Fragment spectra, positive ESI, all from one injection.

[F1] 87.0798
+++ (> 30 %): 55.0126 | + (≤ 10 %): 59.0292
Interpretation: Ion formula probably C5H11O+. A better scan would help confirm this. Much of the strong signal is not assigned to this ion. Elutes at 790 s.

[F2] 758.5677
+++ (> 30 %): 478.3896 [C29H52NO4+],496.4006 [C29H54NO5+],497.4031,502.3766 | ++ (10–30 %): 479.4053,503.3837 [C28H56O5P+],504.3661,520.3699,575.5389 [C38H71O3+],576.5583,698.6153,699.5922 | + (≤ 10 %): 498.4222,521.3480,574.5126,577.5740,635.6116,700.5637 [C40H79NO6P+ (loss of C2H2O2)]
Interpretation: Probably PC 34:2, C42H80NO8P, as [M+H]+. A better scan would help confirm this. Estimated probability 0.85. Elutes at 800 s.

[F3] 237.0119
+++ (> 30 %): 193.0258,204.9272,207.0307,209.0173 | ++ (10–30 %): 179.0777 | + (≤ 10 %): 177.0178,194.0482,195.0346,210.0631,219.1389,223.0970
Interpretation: Reads as inorganic or metal-containing ion. A better scan would help confirm this. Estimated probability 0.78. Elutes at 787 s.

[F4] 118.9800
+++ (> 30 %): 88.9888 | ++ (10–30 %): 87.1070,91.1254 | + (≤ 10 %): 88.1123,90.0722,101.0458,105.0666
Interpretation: Reads as inorganic or metal-containing ion. A better scan would help confirm this. Estimated probability 0.78. Elutes at 794 s.

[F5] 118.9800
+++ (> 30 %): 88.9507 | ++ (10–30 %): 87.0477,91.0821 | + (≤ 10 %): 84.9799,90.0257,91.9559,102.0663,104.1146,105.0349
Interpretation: Reads as inorganic or metal-containing ion. A better scan would help confirm this. Estimated probability 0.78. Elutes at 802 s.

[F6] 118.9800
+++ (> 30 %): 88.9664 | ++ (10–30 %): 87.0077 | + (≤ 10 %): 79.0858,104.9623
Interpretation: Reads as inorganic or metal-containing ion. A better scan would help confirm this. Estimated probability 0.78. Elutes at 796 s.

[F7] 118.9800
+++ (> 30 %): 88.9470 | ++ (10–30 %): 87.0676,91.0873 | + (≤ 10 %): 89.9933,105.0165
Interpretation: Reads as inorganic or metal-containing ion. A better scan would help confirm this. Estimated probability 0.78. Elutes at 786 s.

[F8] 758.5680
+++ (> 30 %): 478.4220,496.4228,497.4182 [C30H57O5+],502.3981 [C28H57NO4P+],575.5712 | ++ (10–30 %): 479.4286,503.3764,504.3871,520.3909,574.5609,576.5415,698.6427,699.6205 | + (≤ 10 %): 498.3870 [C25H57NO6P+],521.3528,577.6030,635.6602,700.6249
Interpretation: Ion formula probably C42H81NO8P+. A better scan would help confirm this. Estimated probability 0.85. Elutes at 801 s.

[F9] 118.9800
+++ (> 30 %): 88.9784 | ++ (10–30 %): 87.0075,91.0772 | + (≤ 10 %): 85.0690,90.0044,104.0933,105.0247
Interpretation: Reads as inorganic or metal-containing ion. A better scan would help confirm this. Estimated probability 0.78. Elutes at 799 s.

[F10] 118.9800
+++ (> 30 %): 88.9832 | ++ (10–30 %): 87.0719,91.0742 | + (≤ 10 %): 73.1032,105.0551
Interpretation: Reads as inorganic or metal-containing ion. A better scan would help confirm this. Estimated probability 0.78. Elutes at 784 s.

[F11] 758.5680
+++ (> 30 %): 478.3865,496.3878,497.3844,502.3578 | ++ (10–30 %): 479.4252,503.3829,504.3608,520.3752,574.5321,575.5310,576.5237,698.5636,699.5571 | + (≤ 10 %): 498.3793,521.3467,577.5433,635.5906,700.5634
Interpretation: Ion formula probably C42H81NO8P+. A better scan would help confirm this. Elutes at 802 s.

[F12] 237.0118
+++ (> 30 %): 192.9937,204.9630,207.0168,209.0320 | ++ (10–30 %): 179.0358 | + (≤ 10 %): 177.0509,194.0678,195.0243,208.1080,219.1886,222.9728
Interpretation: Reads as inorganic or metal-containing ion. A better scan would help confirm this. Estimated probability 0.78. Elutes at 783 s.

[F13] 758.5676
+++ (> 30 %): 478.4308,496.3994 [C29H54NO5+],497.3867,502.3893 | ++ (10–30 %): 479.4034,503.3860 [C28H56O5P+],504.4124,520.3563,575.5652,576.5892,698.6125,699.5939 | + (≤ 10 %): 498.3954 [C25H57NO6P+],521.3669,522.3359,574.5682,635.6352,636.6044
Interpretation: Ion formula probably C42H81NO8P+. A better scan would help confirm this. Estimated probability 0.74. Elutes at 804 s.

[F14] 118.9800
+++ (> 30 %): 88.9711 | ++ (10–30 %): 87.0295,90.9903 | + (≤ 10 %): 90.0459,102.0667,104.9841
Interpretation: Reads as inorganic or metal-containing ion. A better scan would help confirm this. Estimated probability 0.78. Elutes at 787 s.

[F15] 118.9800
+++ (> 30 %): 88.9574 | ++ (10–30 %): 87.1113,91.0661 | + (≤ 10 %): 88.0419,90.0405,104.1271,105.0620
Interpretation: Reads as inorganic or metal-containing ion. A better scan would help confirm this. Estimated probability 0.78. Elutes at 788 s.

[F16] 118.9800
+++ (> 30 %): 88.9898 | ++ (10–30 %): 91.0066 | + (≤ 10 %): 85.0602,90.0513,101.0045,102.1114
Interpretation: Reads as inorganic or metal-containing ion. A better scan would help confirm this. Estimated probability 0.78. Elutes at 785 s.

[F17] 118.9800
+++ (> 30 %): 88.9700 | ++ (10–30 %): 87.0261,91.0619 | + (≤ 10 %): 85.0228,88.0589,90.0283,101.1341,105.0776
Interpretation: Reads as inorganic or metal-containing ion. A better scan would help confirm this. Estimated probability 0.78. Elutes at 789 s.

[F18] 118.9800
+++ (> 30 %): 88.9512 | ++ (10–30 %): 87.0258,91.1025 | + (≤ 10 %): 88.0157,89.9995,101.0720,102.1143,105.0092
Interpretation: Reads as inorganic or metal-containing ion. A better scan would help confirm this. Estimated probability 0.78. Elutes at 793 s.

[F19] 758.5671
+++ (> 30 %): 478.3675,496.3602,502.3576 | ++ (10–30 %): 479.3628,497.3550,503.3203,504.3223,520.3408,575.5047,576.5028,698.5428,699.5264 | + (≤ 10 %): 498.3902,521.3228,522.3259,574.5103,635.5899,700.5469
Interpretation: Ion formula probably C42H81NO8P+. A better scan would help confirm this. Elutes at 803 s.

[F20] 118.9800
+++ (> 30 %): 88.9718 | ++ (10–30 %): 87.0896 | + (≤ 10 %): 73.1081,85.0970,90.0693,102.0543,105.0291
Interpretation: Reads as inorganic or metal-containing ion. A better scan would help confirm this. Estimated probability 0.78. Elutes at 798 s.

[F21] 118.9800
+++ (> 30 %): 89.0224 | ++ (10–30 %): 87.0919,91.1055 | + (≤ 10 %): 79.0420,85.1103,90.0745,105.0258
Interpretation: Reads as inorganic or metal-containing ion. A better scan would help confirm this. Estimated probability 0.78. Elutes at 792 s.

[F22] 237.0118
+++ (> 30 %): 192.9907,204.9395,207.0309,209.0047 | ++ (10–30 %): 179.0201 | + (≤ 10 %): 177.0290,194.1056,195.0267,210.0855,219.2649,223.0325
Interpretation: Reads as inorganic or metal-containing ion. A better scan would help confirm this. Estimated probability 0.78. Elutes at 784 s.

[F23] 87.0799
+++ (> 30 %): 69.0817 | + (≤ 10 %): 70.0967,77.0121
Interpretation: Ion formula probably C5H11O+. A better scan would help confirm this. Much of the strong signal is not assigned to this ion. Elutes at 801 s.

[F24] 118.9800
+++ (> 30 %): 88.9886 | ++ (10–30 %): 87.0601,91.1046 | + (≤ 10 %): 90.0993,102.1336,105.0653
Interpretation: Reads as inorganic or metal-containing ion. A better scan would help confirm this. Estimated probability 0.78. Elutes at 795 s.

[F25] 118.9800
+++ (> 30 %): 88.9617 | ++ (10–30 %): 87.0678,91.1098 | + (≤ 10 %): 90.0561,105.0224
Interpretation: Reads as inorganic or metal-containing ion. A better scan would help confirm this. Estimated probability 0.78. Elutes at 797 s.

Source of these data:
Species: Homo sapiens
MS platform: LTQ Orbitrap Velos (Thermo Scientific)
Study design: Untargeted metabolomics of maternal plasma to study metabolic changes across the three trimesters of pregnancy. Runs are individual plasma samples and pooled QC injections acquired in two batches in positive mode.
Material: maternal plasma
Data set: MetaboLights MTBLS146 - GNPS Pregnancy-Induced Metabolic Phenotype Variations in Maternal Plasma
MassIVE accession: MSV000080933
